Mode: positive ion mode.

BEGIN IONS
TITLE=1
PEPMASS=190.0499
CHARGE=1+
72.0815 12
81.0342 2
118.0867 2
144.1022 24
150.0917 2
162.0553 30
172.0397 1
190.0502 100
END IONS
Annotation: Fragment formulas: 162.0553 C9H8NO2+, 81.0342 C5H5O+. C10H8NO3+; most likely C10H7NO3 as [M+H]+. No structure assigned. RT = 409 s

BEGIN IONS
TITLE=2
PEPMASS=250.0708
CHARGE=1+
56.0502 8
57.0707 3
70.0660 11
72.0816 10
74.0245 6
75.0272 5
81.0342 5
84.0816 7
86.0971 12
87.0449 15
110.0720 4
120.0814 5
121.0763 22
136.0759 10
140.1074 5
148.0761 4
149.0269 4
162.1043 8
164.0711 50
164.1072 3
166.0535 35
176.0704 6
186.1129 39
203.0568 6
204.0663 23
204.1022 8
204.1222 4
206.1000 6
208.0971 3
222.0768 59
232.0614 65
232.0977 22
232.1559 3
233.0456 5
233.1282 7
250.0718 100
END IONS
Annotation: Ion formula probably C12H12NO5+. Another ion of the same compound would help confirm this. Confidence 0.79. RT = 409 s

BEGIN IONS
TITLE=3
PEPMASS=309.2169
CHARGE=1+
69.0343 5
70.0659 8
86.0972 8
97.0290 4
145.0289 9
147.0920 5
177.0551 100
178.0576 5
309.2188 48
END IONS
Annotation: Fragments: 145.0289 C9H5O2+, 86.0972 C5H12N+. Ion formula probably C17H29N2O3+. RT = 409 s

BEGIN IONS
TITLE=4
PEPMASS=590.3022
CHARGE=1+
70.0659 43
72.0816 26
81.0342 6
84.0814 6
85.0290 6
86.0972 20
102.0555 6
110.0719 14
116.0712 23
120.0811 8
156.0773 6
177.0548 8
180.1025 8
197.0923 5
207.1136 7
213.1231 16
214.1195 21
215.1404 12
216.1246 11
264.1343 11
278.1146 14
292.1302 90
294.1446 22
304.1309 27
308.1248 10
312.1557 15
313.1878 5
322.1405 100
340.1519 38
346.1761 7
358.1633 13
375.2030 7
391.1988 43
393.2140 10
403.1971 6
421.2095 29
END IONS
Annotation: By mass alone: 120.0811 C8H10N+, 116.0712 C5H10NO2+, 110.0719 C5H8N3+, 102.0555 C4H8NO2+, 86.0972 C5H12N+, 84.0814 C5H10N+, 72.0816 C4H10N+, 70.0659 C4H8N+. Commonly read as 86.0972 (leucine or isoleucine immonium), 70.0659 (proline immonium), though other structures fit. RT = 409 s

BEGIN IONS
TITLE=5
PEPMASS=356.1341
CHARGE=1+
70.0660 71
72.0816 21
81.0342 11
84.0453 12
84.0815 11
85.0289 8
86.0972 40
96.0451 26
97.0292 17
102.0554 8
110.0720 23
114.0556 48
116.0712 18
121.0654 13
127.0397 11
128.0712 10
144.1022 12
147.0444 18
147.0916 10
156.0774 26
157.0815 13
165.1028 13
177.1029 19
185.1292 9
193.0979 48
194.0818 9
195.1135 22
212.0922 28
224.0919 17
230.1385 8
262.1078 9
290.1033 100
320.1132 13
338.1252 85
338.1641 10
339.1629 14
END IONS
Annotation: Ion formula probably C16H22NO8+. Confidence 0.52. RT = 409 s

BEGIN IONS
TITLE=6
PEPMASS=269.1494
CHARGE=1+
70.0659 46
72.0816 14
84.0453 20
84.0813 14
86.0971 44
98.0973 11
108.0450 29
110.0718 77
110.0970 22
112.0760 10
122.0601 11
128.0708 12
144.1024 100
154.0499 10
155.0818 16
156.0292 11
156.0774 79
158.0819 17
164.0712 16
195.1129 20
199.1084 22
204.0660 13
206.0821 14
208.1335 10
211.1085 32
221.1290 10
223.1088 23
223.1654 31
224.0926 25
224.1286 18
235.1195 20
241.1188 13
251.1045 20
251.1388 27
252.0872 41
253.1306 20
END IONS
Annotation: Losses from the precursor: C2H4 to 241.1188, CH3NO to 224.1286, C2H7N to 224.0926, C2H6O to 223.1088. By mass alone: 158.0819 C7H12NO3+, 155.0818 C7H11N2O2+, 144.1024 C7H14NO2+, 110.0970 C7H12N+, 110.0718 C5H8N3+, 108.0450 C6H6NO+, 86.0971 C5H12N+, 70.0659 C4H8N+. Commonly read as 110.0718 (histidine immonium), 86.0971 (leucine or isoleucine immonium), 70.0659 (proline immonium), though other structures fit. RT = 409 s

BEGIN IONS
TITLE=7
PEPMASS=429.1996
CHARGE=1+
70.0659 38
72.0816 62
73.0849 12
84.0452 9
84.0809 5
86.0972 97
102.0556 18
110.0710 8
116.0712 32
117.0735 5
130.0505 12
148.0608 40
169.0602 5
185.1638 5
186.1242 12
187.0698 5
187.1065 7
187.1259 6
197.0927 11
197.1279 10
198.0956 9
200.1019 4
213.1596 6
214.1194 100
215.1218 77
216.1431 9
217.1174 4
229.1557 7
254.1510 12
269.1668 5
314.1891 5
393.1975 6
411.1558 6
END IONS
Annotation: By mass alone: 130.0505 C5H8NO3+, 116.0712 C5H10NO2+, 102.0556 C4H8NO2+, 86.0972 C5H12N+, 84.0809 C5H10N+, 84.0452 C4H6NO+, 72.0816 C4H10N+, 70.0659 C4H8N+. Commonly read as 86.0972 (leucine or isoleucine immonium), 70.0659 (proline immonium), though other structures fit. RT = 410 s

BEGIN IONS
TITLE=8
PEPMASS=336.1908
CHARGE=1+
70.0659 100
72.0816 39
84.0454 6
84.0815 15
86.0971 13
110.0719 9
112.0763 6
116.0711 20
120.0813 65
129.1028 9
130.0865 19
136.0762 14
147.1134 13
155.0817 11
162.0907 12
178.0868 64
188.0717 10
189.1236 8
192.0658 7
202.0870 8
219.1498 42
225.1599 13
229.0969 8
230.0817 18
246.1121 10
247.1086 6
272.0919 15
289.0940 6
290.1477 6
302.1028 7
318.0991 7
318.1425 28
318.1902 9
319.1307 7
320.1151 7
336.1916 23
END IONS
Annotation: C17H26N3O4+; most likely C17H25N3O4 as [M+H]+. No structure assigned. Confidence 0.82. RT = 410 s

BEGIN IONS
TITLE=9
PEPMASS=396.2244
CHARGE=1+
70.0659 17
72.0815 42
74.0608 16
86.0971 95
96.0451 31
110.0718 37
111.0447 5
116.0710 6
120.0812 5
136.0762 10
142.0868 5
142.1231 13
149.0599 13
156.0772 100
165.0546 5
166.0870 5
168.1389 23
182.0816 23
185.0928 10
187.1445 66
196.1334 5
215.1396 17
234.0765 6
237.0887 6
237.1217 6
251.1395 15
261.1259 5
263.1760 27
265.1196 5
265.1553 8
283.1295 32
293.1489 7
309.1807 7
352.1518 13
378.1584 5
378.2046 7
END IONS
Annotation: Tentative formulas, best first: C18H30N5O5+ (97% of fragment height). By mass alone: 168.1389 C10H18NO+, 156.0772 C6H10N3O2+, 110.0718 C5H8N3+, 96.0451 C5H6NO+, 86.0971 C5H12N+, 74.0608 C3H8NO+, 72.0815 C4H10N+, 70.0659 C4H8N+. Commonly read as 110.0718 (histidine immonium), 86.0971 (leucine or isoleucine immonium), 70.0659 (proline immonium), though other structures fit. RT = 410 s

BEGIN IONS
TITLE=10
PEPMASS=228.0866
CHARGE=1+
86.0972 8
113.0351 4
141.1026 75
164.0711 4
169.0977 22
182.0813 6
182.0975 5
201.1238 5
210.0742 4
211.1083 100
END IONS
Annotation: Ion formula probably C10H14NO5+. This scan alone may not settle the call. Much of the strong signal is not assigned to this ion. RT = 410 s

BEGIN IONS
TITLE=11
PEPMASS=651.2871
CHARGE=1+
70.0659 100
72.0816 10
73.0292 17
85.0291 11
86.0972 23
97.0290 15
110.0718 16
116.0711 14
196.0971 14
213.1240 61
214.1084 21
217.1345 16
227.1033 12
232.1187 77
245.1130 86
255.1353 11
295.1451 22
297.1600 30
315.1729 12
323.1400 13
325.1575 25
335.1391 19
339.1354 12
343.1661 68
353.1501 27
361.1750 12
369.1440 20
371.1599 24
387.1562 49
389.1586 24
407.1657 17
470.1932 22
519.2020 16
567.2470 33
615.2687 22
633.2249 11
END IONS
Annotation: Losses from the precursor: 2 H2O to 615.2687. By mass alone: 116.0711 C5H10NO2+, 110.0718 C5H8N3+, 97.0290 C5H5O2+, 86.0972 C5H12N+, 85.0291 C4H5O2+, 73.0292 C3H5O2+, 72.0816 C4H10N+, 70.0659 C4H8N+. Commonly read as 110.0718 (histidine immonium), 86.0972 (leucine or isoleucine immonium), 70.0659 (proline immonium), though other structures fit. RT = 410 s

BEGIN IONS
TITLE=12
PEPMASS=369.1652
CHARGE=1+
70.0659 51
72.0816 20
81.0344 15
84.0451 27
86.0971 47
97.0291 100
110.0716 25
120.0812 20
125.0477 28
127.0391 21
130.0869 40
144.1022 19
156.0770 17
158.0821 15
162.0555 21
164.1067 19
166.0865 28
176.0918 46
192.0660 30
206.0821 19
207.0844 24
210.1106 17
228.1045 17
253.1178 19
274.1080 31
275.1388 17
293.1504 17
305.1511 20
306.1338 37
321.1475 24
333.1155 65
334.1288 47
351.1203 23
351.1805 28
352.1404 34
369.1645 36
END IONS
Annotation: C17H25N2O7+; most likely C17H24N2O7 as [M+H]+. No structure assigned. Confidence 0.75. RT = 410 s

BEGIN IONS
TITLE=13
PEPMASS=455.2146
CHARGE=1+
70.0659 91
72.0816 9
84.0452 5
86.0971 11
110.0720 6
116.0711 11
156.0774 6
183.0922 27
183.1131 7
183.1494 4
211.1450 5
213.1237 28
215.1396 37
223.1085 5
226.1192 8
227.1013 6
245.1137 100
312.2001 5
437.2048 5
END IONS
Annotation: Tentative formulas, best first: C21H27N8O4+ (91% of fragment height). By mass alone: 156.0774 C6H10N3O2+, 116.0711 C5H10NO2+, 110.0720 C5H8N3+, 86.0971 C5H12N+, 72.0816 C4H10N+, 70.0659 C4H8N+. Commonly read as 70.0659 (proline immonium), though other structures fit. RT = 410 s

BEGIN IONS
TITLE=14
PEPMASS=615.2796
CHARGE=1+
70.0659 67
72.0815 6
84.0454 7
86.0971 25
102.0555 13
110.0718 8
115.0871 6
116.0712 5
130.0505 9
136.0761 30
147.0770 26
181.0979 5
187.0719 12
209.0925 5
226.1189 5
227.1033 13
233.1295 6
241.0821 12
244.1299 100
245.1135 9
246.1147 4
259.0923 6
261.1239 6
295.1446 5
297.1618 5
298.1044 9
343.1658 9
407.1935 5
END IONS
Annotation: By mass alone: 147.0770 C5H11N2O3+, 136.0761 C8H10NO+, 130.0505 C5H8NO3+, 110.0718 C5H8N3+, 102.0555 C4H8NO2+, 86.0971 C5H12N+, 72.0815 C4H10N+, 70.0659 C4H8N+. Commonly read as 136.0761 (tyrosine immonium), 86.0971 (leucine or isoleucine immonium), 70.0659 (proline immonium), though other structures fit. RT = 410 s

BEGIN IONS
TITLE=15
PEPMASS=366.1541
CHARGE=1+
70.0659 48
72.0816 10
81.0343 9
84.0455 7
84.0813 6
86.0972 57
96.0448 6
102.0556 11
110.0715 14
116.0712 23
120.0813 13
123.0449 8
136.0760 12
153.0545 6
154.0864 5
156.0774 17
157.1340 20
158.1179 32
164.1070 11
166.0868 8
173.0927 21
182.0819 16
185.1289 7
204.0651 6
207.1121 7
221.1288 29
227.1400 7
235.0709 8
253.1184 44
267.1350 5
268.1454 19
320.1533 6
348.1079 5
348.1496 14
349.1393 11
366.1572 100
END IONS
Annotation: Ion formula probably C18H24NO7+. This scan alone may not settle the call. Confidence 0.87. RT = 410 s

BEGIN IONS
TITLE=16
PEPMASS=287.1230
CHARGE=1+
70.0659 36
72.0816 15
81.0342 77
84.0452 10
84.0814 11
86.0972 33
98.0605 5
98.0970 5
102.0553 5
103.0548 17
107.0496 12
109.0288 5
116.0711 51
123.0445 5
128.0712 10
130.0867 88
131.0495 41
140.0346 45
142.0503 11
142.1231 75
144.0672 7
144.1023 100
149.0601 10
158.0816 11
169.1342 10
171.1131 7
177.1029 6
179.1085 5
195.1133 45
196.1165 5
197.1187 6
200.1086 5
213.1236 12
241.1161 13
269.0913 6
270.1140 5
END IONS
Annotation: Ion formula probably C12H19N2O6+. This scan alone may not settle the call. Confidence 0.77. RT = 411 s

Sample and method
Source given for the study: cereal vinegar sediment (food)
Mass spectrometer: Q Exactive HF-X
Extract: 80% methanol
Method: positive mode, HSS T3, Q Exactive HF-X
Material: cereal vinegar sediment
Project: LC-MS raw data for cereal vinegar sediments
